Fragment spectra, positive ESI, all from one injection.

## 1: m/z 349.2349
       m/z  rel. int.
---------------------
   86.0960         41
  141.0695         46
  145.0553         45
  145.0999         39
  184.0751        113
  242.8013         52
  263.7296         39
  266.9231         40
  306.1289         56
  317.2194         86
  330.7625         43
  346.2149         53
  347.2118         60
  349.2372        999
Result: Fragments with one fitting formula: 141.0695 C11H9+, 86.0960 C5H12N+. No formula scored well. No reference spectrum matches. Retention time: 500 s.

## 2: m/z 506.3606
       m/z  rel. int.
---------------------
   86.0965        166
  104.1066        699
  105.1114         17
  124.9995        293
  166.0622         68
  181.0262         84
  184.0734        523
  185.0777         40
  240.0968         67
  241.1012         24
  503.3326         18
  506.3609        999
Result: A weak lead: LPC O-18:2, C26H52NO6P, [M+H]+. Retention time: 498 s.
Assigned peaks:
  506.3609 C26H53NO6P+ precursor
  184.0734 C5H15NO4P+
  181.0262 C5H10O5P+
  166.0622 C5H13NO3P+
  124.9995 C2H6O4P+
  104.1066 C5H14NO+
  86.0965 C5H12N+

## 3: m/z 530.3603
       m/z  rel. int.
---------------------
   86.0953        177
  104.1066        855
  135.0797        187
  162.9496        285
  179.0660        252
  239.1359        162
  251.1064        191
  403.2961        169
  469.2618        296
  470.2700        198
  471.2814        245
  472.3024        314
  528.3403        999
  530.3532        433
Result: Best ion formula, uncertain: C28H53NO6P+. Retention time: 499 s.

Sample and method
Sample origin: Homo sapiens
Instrument: maXis 4G
Preparation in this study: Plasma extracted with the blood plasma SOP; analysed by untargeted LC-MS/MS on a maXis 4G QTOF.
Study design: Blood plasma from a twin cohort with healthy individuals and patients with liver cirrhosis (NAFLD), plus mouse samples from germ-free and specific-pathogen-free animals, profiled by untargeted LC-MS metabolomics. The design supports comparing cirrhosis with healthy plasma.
Clinical group: healthy
Material: blood plasma
Project: Nobel twin study blood plasma
